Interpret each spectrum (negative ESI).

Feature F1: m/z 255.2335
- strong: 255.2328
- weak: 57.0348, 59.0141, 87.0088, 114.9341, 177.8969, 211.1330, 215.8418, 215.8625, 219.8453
Tentative composition C16H31O2-. The spectrum may be mixed. Observed at 173 s. CE 28.

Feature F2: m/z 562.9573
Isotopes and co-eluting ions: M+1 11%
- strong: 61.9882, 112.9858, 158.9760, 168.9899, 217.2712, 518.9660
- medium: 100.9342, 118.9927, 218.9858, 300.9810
Likely inorganic or metal-containing ion. Confidence 0.80. Observed at 173 s. CE 28.

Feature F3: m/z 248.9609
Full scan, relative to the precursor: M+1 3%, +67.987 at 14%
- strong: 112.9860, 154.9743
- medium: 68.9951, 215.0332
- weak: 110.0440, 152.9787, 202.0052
Likely inorganic or metal-containing ion. Confidence 0.80. Observed at 174 s. CE 28.

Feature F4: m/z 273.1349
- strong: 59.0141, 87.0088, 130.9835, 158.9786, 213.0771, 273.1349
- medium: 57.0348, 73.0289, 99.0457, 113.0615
Tentative composition C13H21O6-. Confidence 0.51. The spectrum may be mixed. Observed at 173 s. CE 28.
Peak formulas, by exact mass: 57.0348 C3H5O- | 59.0141 C2H3O2- | 73.0289 C3H5O2- | 87.0088 C3H3O3- | 99.0457 C5H7O2- | 113.0615 C6H9O2- | 213.0771 C10H13O5- (C3H8O lost) | 273.1349 precursor

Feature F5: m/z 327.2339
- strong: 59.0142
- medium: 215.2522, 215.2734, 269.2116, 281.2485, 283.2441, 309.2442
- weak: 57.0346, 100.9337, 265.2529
Tentative composition C22H31O2-. This spectrum alone may not be enough to confirm it. Confidence 0.69. The spectrum may be mixed. Observed at 172 s. CE 28.
Peak formulas, by exact mass: 57.0346 C3H5O- | 59.0142 C2H3O2- | 283.2441 C21H31- (CO2 lost)

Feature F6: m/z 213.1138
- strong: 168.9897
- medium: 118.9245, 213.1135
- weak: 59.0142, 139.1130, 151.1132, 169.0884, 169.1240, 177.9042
Composition C11H17O4-; not identified further. Another ion of the same compound would help confirm this. Some main peaks are unassigned, so the spectrum may be mixed. The spectrum may be mixed. Observed at 172 s. CE 28.

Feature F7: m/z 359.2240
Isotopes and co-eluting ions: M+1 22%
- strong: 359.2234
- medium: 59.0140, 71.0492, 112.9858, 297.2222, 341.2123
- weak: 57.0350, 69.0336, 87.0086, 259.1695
C22H31O4-; most likely C22H32O4 as [M-H]-. No structure assigned. Confidence 0.90. Observed at 171 s. CE 28.
Peak formulas, by exact mass: 57.0350 C3H5O- | 59.0140 C2H3O2- | 87.0086 C3H3O3- | 297.2222 C21H29O- (CH2O3 lost) | 341.2123 C22H29O3- (H2O lost) | 359.2234 precursor

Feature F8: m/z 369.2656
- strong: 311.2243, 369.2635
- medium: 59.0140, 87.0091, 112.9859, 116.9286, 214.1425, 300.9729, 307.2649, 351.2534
Tentative composition C21H37O5-. A better scan would help confirm this. Confidence 0.78. The spectrum may be mixed. Observed at 171 s. CE 28.
Peak formulas, by exact mass: 59.0140 C2H3O2- | 87.0091 C3H3O3- | 307.2649 C20H35O2- (CH2O3 lost) | 311.2243 C18H31O4- (C3H6O lost) | 351.2534 C21H35O4- (H2O lost) | 369.2635 precursor

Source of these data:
Organism or sample type: Mus musculus
Instrument: Thermo Q Exactive HF hybrid Orbitrap
Sample: material: liver; medium: standard chow diet
Data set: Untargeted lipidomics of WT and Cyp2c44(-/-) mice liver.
